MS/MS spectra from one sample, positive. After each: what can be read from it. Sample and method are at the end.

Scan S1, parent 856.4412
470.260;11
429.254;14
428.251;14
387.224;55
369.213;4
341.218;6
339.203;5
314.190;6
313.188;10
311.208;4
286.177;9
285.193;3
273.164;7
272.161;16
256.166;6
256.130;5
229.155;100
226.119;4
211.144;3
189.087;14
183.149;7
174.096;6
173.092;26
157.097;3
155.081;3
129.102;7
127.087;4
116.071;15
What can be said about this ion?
Low-mass fragments fit 173.092 C7H13N2O3+, 129.102 C6H13N2O+, 116.071 C5H10NO2+. No formula scored well. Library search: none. RT = 2.7 min

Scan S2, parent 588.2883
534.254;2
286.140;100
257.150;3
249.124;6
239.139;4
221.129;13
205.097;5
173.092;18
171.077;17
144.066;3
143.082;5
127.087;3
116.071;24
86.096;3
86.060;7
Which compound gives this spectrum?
Low-mass fragments fit 173.092 C7H13N2O3+, 171.077 C7H11N2O3+, 143.082 C6H11N2O2+, 116.071 C5H10NO2+, 86.060 C4H8NO+. Ranked ion formulas (unconfirmed): C25H42N5O11+, score 0.22. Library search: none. RT = 2.8 min

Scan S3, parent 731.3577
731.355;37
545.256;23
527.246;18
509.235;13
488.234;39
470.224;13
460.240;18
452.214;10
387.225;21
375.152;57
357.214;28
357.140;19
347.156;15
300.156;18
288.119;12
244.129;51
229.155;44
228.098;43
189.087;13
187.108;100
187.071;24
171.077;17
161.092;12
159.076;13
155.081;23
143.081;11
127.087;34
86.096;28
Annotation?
Low-mass fragments fit 171.077 C7H11N2O3+, 161.092 C6H13N2O3+, 159.076 C6H11N2O3+, 155.081 C7H11N2O2+, 143.081 C6H11N2O2+, 127.087 C6H11N2O+, 86.096 C5H12N+. Often a marker: 86.096 (leucine or isoleucine immonium); isomers are possible. No formula scored well. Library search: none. RT = 2.8 min

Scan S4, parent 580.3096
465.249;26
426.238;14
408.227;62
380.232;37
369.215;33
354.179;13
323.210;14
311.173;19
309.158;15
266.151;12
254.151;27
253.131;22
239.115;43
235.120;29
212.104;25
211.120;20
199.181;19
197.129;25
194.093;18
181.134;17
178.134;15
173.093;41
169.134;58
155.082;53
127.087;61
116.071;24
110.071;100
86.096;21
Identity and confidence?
Best ion formula, uncertain: C26H42N7O8+. Another ion of the same compound would help confirm this. RT = 2.8 min.
Peak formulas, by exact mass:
m/z 86.096 C5H12N+
m/z 110.071 C5H8N3+
m/z 116.071 C5H10NO2+
m/z 127.087 C6H11N2O+
m/z 155.082 C7H11N2O2+
m/z 169.134 C9H17N2O+
m/z 173.093 C7H13N2O3+
m/z 178.134 C10H16N3+
m/z 181.134 C10H17N2O+
m/z 194.093 C9H12N3O2+
m/z 197.129 C10H17N2O2+
m/z 199.181 C11H23N2O+
m/z 211.120 C9H15N4O2+
m/z 212.104 C9H14N3O3+
m/z 235.120 C11H15N4O2+
m/z 254.151 C14H22O4+•
m/z 266.151 C15H22O4+•
m/z 408.227 C24H30N3O3+
m/z 426.238 C24H32N3O4+

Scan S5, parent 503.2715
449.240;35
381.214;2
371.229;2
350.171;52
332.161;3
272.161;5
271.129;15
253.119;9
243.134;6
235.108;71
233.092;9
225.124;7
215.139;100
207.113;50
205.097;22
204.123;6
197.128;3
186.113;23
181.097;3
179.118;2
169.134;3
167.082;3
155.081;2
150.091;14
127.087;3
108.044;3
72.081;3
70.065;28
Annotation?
Mass differences fit 3 H2O to 449.240. Low-mass fragments fit 150.091 C9H12NO+, 70.065 C4H8N+. Often a marker: 70.065 (proline immonium); isomers are possible. Ranked ion formulas (unconfirmed): C22H39N4O9+, score 0.29. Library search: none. RT = 2.8 min

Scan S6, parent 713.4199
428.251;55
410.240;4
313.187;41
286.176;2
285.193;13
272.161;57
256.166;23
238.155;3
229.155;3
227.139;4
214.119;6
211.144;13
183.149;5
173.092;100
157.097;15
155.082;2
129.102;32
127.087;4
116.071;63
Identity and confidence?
Tentatively CCC(C)C(NC(=O)C1CCCN1C(=O)CNC(=O)C(C)N)C(=O)O or a related isomer (C16H28N4O5, [2M+H]+). Class: Polypeptides. Another ion of the same compound would help confirm this. RT = 2.7 min.
Peak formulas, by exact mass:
m/z 116.071 C5H10NO2+
m/z 127.087 C6H11N2O+
m/z 129.102 C6H13N2O+
m/z 157.097 C7H13N2O2+
m/z 173.092 C7H13N2O3+
m/z 183.149 C10H19N2O+
m/z 211.144 C11H19N2O2+
m/z 214.119 C9H16N3O3+
m/z 227.139 C11H19N2O3+
m/z 256.166 C12H22N3O3+
m/z 285.193 C13H25N4O3+

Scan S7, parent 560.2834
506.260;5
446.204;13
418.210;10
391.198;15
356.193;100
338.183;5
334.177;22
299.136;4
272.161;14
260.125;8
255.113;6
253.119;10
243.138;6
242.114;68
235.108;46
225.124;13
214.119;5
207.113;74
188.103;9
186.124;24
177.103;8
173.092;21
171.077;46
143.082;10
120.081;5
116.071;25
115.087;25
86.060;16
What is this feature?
Low-mass fragments fit 173.092 C7H13N2O3+, 171.077 C7H11N2O3+, 143.082 C6H11N2O2+, 116.071 C5H10NO2+, 115.087 C5H11N2O+, 86.060 C4H8NO+. No formula scored well. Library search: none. RT = 2.7 min

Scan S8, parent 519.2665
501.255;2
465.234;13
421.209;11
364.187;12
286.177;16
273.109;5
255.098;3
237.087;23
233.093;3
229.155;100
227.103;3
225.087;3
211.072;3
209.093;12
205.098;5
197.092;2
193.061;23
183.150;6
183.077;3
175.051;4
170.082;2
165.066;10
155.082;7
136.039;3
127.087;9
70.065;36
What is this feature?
Ion C22H39N4O10+, likely [M+H]+ of C22H38N4O10; structure open. RT = 2.8 min.
Peak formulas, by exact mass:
m/z 70.065 C4H8N+
m/z 127.087 C6H11N2O+
m/z 155.082 C7H11N2O2+
m/z 165.066 C8H9N2O2+
m/z 175.051 C9H7N2O2+
m/z 183.150 C10H19N2O+
m/z 193.061 C9H9N2O3+
m/z 205.098 C11H13N2O2+
m/z 209.093 C10H13N2O3+
m/z 229.155 C11H21N2O3+
m/z 237.087 C11H13N2O4+
m/z 273.109 C11H17N2O6+
m/z 286.177 C13H24N3O4+
m/z 364.187 C20H28O6+•
m/z 421.209 C20H29N4O6+
m/z 465.234 C22H33N4O7+

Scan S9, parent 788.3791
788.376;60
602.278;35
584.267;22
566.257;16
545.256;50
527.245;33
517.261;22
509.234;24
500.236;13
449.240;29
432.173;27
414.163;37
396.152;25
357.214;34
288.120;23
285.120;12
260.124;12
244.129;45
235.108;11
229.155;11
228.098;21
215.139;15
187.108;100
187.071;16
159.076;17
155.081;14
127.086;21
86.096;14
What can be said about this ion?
Low-mass fragments fit 159.076 C6H11N2O3+, 155.081 C7H11N2O2+, 127.086 C6H11N2O+, 86.096 C5H12N+. No formula scored well. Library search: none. RT = 2.8 min

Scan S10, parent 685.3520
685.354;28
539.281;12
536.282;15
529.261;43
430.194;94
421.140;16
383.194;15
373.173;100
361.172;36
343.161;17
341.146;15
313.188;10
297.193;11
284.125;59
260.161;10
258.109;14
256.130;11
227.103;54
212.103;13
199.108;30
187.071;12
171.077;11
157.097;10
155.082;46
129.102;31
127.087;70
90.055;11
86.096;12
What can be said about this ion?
Best ion formula, uncertain: C29H49N8O11+. RT = 2.8 min.
Peak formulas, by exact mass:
m/z 86.096 C5H12N+
m/z 90.055 C3H8NO2+
m/z 127.087 C6H11N2O+
m/z 129.102 C6H13N2O+
m/z 155.082 C7H11N2O2+
m/z 157.097 C7H13N2O2+
m/z 171.077 C7H11N2O3+
m/z 187.071 C7H11N2O4+
m/z 199.108 C9H15N2O3+
m/z 212.103 C9H14N3O3+
m/z 227.103 C10H15N2O4+
m/z 297.193 C14H25N4O3+
m/z 430.194 C17H28N5O8+
m/z 529.261 C22H37N6O9+
m/z 539.281 C24H39N6O8+
m/z 685.354 precursor

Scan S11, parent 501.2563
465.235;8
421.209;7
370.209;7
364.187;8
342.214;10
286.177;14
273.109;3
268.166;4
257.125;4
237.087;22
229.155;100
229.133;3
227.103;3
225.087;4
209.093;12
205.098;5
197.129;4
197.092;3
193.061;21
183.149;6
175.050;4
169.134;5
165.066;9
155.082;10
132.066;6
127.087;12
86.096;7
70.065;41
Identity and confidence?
Ion C22H37N4O9+, likely [M+H]+ of C22H36N4O9; structure open. RT = 2.8 min.
Peak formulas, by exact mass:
m/z 70.065 C4H8N+
m/z 86.096 C5H12N+
m/z 127.087 C6H11N2O+
m/z 132.066 C5H10NO3+
m/z 155.082 C7H11N2O2+
m/z 165.066 C8H9N2O2+
m/z 169.134 C9H17N2O+
m/z 183.149 C10H19N2O+
m/z 193.061 C9H9N2O3+
m/z 197.129 C10H17N2O2+
m/z 205.098 C11H13N2O2+
m/z 209.093 C10H13N2O3+
m/z 225.087 C10H13N2O4+
m/z 229.155 C11H21N2O3+
m/z 237.087 C11H13N2O4+
m/z 257.125 C10H17N4O4+
m/z 268.166 C13H22N3O3+
m/z 286.177 C13H24N3O4+
m/z 364.187 C18H26N3O5+
m/z 421.209 C20H29N4O6+
m/z 465.235 C22H33N4O7+

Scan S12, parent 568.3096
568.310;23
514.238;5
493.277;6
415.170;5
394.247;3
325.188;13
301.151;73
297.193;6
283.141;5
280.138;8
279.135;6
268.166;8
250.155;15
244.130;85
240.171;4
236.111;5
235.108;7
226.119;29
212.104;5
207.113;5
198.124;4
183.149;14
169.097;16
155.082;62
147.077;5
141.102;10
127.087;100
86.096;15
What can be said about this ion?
Ion C25H42N7O8+, likely [M+H]+ of C25H41N7O8; structure open. RT = 2.7 min.
Peak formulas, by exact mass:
m/z 86.096 C5H12N+
m/z 127.087 C6H11N2O+
m/z 141.102 C7H13N2O+
m/z 147.077 C5H11N2O3+
m/z 155.082 C7H11N2O2+
m/z 169.097 C8H13N2O2+
m/z 183.149 C10H19N2O+
m/z 198.124 C9H16N3O2+
m/z 207.113 C11H15N2O2+
m/z 212.104 C9H14N3O3+
m/z 226.119 C10H16N3O3+
m/z 235.108 C12H15N2O3+
m/z 240.171 C12H22N3O2+
m/z 250.155 C13H20N3O2+
m/z 268.166 C13H22N3O3+
m/z 283.141 C12H19N4O4+
m/z 297.193 C14H25N4O3+
m/z 301.151 C12H21N4O5+
m/z 325.188 C15H25N4O4+
m/z 493.277 C23H37N6O6+
m/z 568.310 precursor

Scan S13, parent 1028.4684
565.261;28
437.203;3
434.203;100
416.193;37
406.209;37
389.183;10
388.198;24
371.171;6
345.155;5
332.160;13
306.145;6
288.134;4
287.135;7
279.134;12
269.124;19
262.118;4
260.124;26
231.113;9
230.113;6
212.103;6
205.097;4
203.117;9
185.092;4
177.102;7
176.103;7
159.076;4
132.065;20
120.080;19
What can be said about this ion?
Low-mass fragments fit 132.065 C5H10NO3+, 120.080 C8H10N+. Often a marker: 120.080 (phenylalanine immonium); isomers are possible. No formula scored well. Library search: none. RT = 2.8 min

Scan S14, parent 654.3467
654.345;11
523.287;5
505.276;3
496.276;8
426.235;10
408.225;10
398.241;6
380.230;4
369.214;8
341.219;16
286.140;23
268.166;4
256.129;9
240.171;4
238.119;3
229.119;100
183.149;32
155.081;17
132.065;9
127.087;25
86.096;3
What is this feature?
Ion C29H48N7O10+, likely [M+H]+ of C29H47N7O10; structure open. RT = 2.8 min.
Peak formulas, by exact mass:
m/z 127.087 C6H11N2O+
m/z 132.065 C5H10NO3+
m/z 155.081 C7H11N2O2+
m/z 183.149 C10H19N2O+
m/z 229.119 C10H17N2O4+
m/z 256.129 C11H18N3O4+
m/z 268.166 C13H22N3O3+
m/z 398.241 C18H32N5O5+
m/z 408.225 C19H30N5O5+
m/z 426.235 C19H32N5O6+
m/z 496.276 C23H38N5O7+
m/z 523.287 C24H39N6O7+
m/z 654.345 precursor

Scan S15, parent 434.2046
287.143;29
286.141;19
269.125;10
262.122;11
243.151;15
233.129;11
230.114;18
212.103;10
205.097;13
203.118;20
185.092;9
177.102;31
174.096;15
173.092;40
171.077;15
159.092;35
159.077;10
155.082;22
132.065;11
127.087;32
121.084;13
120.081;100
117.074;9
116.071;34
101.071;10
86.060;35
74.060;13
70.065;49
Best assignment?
Ion C20H28N5O6+, likely [M+H]+ of C20H27N5O6; structure open. RT = 2.8 min.
Peak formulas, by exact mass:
m/z 70.065 C4H8N+
m/z 74.060 C3H8NO+
m/z 86.060 C4H8NO+
m/z 101.071 C4H9N2O+
m/z 116.071 C5H10NO2+
m/z 120.081 C8H10N+
m/z 127.087 C6H11N2O+
m/z 132.065 C5H10NO3+
m/z 155.082 C7H11N2O2+
m/z 159.077 C6H11N2O3+
m/z 159.092 C10H11N2+
m/z 171.077 C7H11N2O3+
m/z 173.092 C7H13N2O3+
m/z 177.102 C10H13N2O+
m/z 185.092 C8H13N2O3+
m/z 203.118 C12H15N2O+
m/z 205.097 C11H13N2O2+
m/z 212.103 C9H14N3O3+
m/z 230.114 C9H16N3O4+
m/z 233.129 C13H17N2O2+
m/z 262.122 C18H16NO+
m/z 269.125 C11H17N4O4+
m/z 286.141 C12H20N3O5+
m/z 287.143 C19H17N3+•

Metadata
Species: Burkholderia
Acquired on: Orbitrap ID-X
Method: Orbitrap ID-X LC-MS/MS
Medium: 2S4G
Extract: butanol
Study: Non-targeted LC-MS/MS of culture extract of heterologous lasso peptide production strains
